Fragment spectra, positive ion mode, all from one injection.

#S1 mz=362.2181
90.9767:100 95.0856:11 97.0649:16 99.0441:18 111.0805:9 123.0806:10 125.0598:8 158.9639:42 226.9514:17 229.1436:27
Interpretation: Composition C17H32NO7+; not identified further. This scan alone may not settle the call. Some main peaks are unassigned, so the spectrum may be mixed. RT 285 s.

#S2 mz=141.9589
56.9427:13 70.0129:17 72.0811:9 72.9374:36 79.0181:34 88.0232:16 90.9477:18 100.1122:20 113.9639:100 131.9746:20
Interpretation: Reads as iron adduct ion (FeC3H4NO2+). RT 295 s.

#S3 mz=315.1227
105.0336:15[C7H5O+ benzoyl] 149.0599:100[C9H9O2+ from *CCOC(=O)c1ccccc1] 150.0631:10
Interpretation: Likely Diethylene glycol dibenzoate, O=C(OCCOCCOC(=O)c1ccccc1)c1ccccc1 (C18H18O5, [M+H]+). RT 302 s.
Chance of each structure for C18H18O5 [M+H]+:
Diethylene glycol dibenzoate, O=C(OCCOCCOC(=O)c1ccccc1)c1ccccc1: 0.84
something else: 0.16

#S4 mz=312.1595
69.0702:18[C5H9+] 86.0965:10[C5H12N+ from *N1CCCCC1] 112.0759:53[C6H10NO+ from *C(=O)N1CCCCC1] 141.0702:18[C11H9+] 169.0649:52[C12H9O+] 197.0603:19[C13H9O2+] 199.0758:22[C13H11O2+ from *C=CC=CC=Cc1ccc2c(c1)OCO2] 227.0703:100[C14H11O3+ from *C(=O)C=CC=CC=Cc1ccc2c(c1)OCO2] 228.0737:20 312.1595:20[C19H22NO3+ (precursor)]
Interpretation: Likely Piperettine, O=C(C=CC=CC=Cc1ccc2c(c1)OCO2)N1CCCCC1 (C19H21NO3, [M+H]+). Class: Benzodioxoles. RT 300 s.
Chance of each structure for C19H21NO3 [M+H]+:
Piperettine, O=C(C=CC=CC=Cc1ccc2c(c1)OCO2)N1CCCCC1: 0.72
something else: 0.28

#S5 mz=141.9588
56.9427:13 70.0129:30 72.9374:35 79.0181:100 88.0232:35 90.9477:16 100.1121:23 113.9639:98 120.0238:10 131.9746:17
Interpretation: Reads as iron adduct ion (FeC3H4NO2+). RT 271 s.

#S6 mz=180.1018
111.9684:50 112.9669:10 120.0808:11[C8H10N+] 121.1014:10[C9H13+] 123.0806:49[C8H11O+] 129.9791:10 138.0918:16[C8H12NO+] 139.9637:12 162.0914:9[C10H12NO+] 180.1021:100[C10H14NO2+ (precursor)]
Interpretation: Composition C10H14NO2+; not identified further. RT 268 s.

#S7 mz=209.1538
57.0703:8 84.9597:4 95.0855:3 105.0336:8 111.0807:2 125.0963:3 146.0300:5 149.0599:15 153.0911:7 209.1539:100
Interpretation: Neutral losses: C4H8 to 153.0911. By mass alone: 125.0963 C8H13O+, 111.0807 C7H11O+, 95.0855 C7H11+, 57.0703 C4H9+. No confident formula. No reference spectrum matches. RT 285 s.

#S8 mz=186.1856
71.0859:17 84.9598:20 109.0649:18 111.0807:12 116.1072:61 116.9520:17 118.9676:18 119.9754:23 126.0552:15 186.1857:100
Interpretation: C11H24NO+; most likely C11H23NO as [M+H]+. No structure assigned. RT 292 s.

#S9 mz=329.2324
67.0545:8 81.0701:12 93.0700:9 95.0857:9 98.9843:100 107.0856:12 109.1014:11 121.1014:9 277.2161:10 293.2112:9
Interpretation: Best ion formula, uncertain: C18H33O5+. Some main peaks are unassigned, so the spectrum may be mixed. RT 274 s.

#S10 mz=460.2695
69.0338:4 107.0856:5[C8H11+] 119.0857:100[C9H11+] 120.0891:11 135.0807:26[C9H11O+] 136.0842:3
Interpretation: Best ion formula, uncertain: C26H38NO6+. This scan alone may not settle the call. RT 288 s.

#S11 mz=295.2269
67.0546:35[C5H7+] 71.0858:21[C5H11+] 81.0700:52[C6H9+] 90.9767:100 93.0700:21[C7H9+] 95.0856:25[C7H11+] 107.0857:21[C8H11+] 158.9641:44 277.2166:31[C18H29O2+] 279.2318:26
Interpretation: C18H31O3+; most likely C18H30O3 as [M+H]+. No structure assigned. RT 290 s.

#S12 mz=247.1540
57.0703:22[C4H9+] 71.0130:24[C3H3O2+] 89.0234:100[C3H5O3+] 90.0267:3 124.0872:51 125.0906:3 145.0862:7[C7H13O3+]
Interpretation: Tentatively dibutyl (s)-malate, CCCCOC(=O)CC(O)C(=O)OCCCC (C12H22O5, [M+H]+). Class: Hydroxy acids and derivatives. RT 269 s.
Chance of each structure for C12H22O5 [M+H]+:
dibutyl (s)-malate, CCCCOC(=O)CC(O)C(=O)OCCCC: 0.67
something else: 0.33

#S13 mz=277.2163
64.9777:35 80.9480:100 81.0701:29[C6H9+] 90.9767:26 93.0700:43[C7H9+] 95.0856:34[C7H11+] 107.0857:30[C8H11+] 109.1014:29[C8H13+] 135.1173:24[C10H15+] 277.2165:81[C18H29O2+ (precursor)]
Interpretation: Composition C18H29O2+; not identified further. RT 293 s.

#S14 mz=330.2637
95.0856:23[C7H11+] 97.1012:40[C7H13+] 98.9842:100 107.0856:22[C8H11+] 125.0963:50[C8H13O+] 149.0599:26[C9H9O2+] 151.1120:21[C10H15O+] 189.1124:45[C9H17O4+] 277.2161:58[C18H29O2+] 295.2268:24[C18H31O3+]
Interpretation: C18H36NO4+; most likely C18H32O4 as [M+NH4]+. No structure assigned. RT 278 s.

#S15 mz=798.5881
145.1014:13[C11H13+] 309.2575:56[C23H33+] 310.2609:13 337.2524:14[C24H33O+] 355.2631:49[C24H35O2+] 356.2665:11 373.2737:75[C24H37O3+] 374.2769:20 391.2842:100[C24H39O4+] 392.2876:25
Interpretation: [2M+NH4]+ of C24H38O4; probably 12-Ketolithocholic acid, CC(CCC(=O)O)C1CCC2C3CCC4CC(O)CCC4(C)C3CC(=O)C12C or a near isomer. Class: Steroids and steroid derivatives. Another ion of the same compound would help confirm this. RT 281 s.

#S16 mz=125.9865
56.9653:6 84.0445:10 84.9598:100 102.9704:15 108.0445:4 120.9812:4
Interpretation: Reads as calcium adduct ion (CaC3H4NO2+). RT 271 s.

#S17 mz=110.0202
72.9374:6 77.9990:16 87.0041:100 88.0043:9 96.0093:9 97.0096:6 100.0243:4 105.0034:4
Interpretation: Reads as magnesium adduct ion (MgC2H4N3O+). This scan alone may not settle the call. RT 290 s.

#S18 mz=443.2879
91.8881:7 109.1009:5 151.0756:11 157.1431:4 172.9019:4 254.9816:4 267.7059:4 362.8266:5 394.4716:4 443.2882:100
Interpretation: Best ion formula, uncertain: C24H40N2NaO4+. Another ion of the same compound would help confirm this. RT 272 s.

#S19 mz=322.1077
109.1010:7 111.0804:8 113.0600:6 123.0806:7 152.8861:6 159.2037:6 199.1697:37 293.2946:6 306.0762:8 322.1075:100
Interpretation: By mass alone: 123.0806 C8H11O+, 113.0600 C6H9O2+, 111.0804 C7H11O+, 109.1010 C8H13+. No confident formula. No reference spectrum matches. RT 275 s.

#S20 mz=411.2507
71.0859:1[C5H11+] 89.0597:4 123.0420:1[C5H8NaO2+] 152.9951:2 162.9792:2 180.9899:25 237.0520:2 255.0632:2[C13H12NaO4+] 311.1262:2[C17H20NaO4+] 411.2506:100[C24H36NaO4+ (precursor)]
Interpretation: C24H36NaO4+; most likely C24H36O4 as [M+Na]+. No structure assigned. Class: Steroids and steroid derivatives. Another ion of the same compound would help confirm this. RT 286 s.

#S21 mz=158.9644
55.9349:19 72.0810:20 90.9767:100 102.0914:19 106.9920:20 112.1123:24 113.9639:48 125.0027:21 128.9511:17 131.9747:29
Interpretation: Reads as inorganic or metal-containing ion. This scan alone may not settle the call. RT 294 s.

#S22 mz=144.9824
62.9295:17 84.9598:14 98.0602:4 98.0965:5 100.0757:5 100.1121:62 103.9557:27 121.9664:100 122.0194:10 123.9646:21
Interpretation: Reads as inorganic or metal-containing ion. This scan alone may not settle the call. RT 299 s.

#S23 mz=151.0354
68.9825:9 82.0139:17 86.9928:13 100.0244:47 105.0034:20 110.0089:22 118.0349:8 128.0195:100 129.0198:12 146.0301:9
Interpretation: Reads as magnesium adduct ion (MgC5H7N2O2+). RT 289 s.

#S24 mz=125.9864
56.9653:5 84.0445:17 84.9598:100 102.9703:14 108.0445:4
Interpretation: Reads as calcium adduct ion (CaC3H4NO2+). RT 300 s.

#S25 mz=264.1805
57.0704:12[C4H9+ from *CCCC] 71.0131:18[C3H3O2+] 89.0234:100[C3H5O3+] 90.0265:3 128.9537:5 135.0807:11[C9H11O+] 145.0861:21[C7H13O3+] 247.1331:5
Interpretation: Likely dibutyl (s)-malate, CCCCOC(=O)CC(O)C(=O)OCCCC (C12H22O5, [M+NH4]+). RT 269 s.
Chance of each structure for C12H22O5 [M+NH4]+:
dibutyl (s)-malate, CCCCOC(=O)CC(O)C(=O)OCCCC: 0.71
something else: 0.29

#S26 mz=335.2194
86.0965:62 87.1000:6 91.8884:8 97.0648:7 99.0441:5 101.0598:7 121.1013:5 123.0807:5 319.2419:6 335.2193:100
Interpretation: By mass alone: 123.0807 C8H11O+, 121.1013 C9H13+, 101.0598 C5H9O2+, 99.0441 C5H7O2+, 97.0648 C6H9O+, 86.0965 C5H12N+. No confident formula. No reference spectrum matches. RT 282 s.

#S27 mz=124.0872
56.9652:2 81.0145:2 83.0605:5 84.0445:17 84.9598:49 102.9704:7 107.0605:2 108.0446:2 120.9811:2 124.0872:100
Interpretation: Best ion formula, uncertain: C6H10N3+. The call may need more than this one scan. RT 295 s.

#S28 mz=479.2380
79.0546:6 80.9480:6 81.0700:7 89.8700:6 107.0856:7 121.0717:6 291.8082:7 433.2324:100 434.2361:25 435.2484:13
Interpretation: Neutral losses: CO2 to 435.2484, CH2O2 to 433.2324. By mass alone: 107.0856 C8H11+, 81.0700 C6H9+, 79.0546 C6H7+. No confident formula. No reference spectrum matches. RT 287 s.

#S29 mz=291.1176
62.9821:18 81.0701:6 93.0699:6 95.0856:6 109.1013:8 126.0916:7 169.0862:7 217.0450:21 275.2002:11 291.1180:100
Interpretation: By mass alone: 126.0916 C7H12NO+, 109.1013 C8H13+, 95.0856 C7H11+, 93.0699 C7H9+, 81.0701 C6H9+. No confident formula. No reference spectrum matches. RT 269 s.

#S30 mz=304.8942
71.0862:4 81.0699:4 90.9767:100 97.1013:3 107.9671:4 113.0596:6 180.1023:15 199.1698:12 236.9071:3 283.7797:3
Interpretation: Reads as inorganic or metal-containing ion. This scan alone may not settle the call. RT 293 s.

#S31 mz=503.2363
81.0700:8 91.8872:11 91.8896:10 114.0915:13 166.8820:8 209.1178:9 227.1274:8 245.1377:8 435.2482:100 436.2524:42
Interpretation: By mass alone: 114.0915 C6H12NO+, 81.0700 C6H9+. No confident formula. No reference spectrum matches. RT 283 s.

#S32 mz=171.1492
72.0447:19[C3H6NO+] 83.0856:11[C6H11+] 88.9527:26 89.0710:24[C3H9N2O+] 100.1121:100[C6H14N+] 111.0806:14[C7H11O+] 122.0195:16 148.9771:11 150.0143:23 171.1494:37[C9H19N2O+ (precursor)]
Interpretation: C9H19N2O+; most likely C9H18N2O as [M+H]+. No structure assigned. RT 276 s.

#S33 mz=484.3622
89.0598:9 131.0859:8[C10H11+] 145.1016:11[C11H13+] 180.1023:17[C10H14NO2+] 213.1641:9[C16H21+] 227.1797:9[C17H23+] 413.3053:100[C27H41O3+] 414.3078:30 431.3166:26[C27H43O4+] 432.3187:13
Interpretation: [M+NH4]+ of C27H46O6; probably CC(CCCC(CO)C(=O)O)C1CCC2C3C(O)CC4CC(O)CCC4(C)C3CC(O)C12C or a near isomer. Class: Steroids and steroid derivatives. RT 270 s.
Chance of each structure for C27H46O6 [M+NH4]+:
CC(CCC(O)C(C)C(=O)O)C1CCC2C3C(O)CC4CC(O)CCC4(C)C3CC(O)C12C: 0.29
CC(CCCC(C)(O)C(=O)O)C1CCC2C3C(O)CC4CC(O)CCC4(C)C3CC(O)C12C: 0.09
CC(CC(O)CC(C)C1CCC2C3C(O)CC4CC(O)CCC4(C)C3CC(O)C12C)C(=O)O: 0.08
CC(CCCC(C)C1CCC2C3C(O)C(O)C4CC(O)CCC4(C)C3CC(O)C12C)C(=O)O: 0.07
CC(CCCC(CO)C(=O)O)C1CCC2C3C(O)CC4CC(O)CCC4(C)C3CC(O)C12C: 0.05
something else: 0.42

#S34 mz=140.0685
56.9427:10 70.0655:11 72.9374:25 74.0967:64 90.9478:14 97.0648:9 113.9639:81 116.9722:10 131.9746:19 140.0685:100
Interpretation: By mass alone: 70.0655 C4H8N+. No confident formula. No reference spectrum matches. RT 286 s.

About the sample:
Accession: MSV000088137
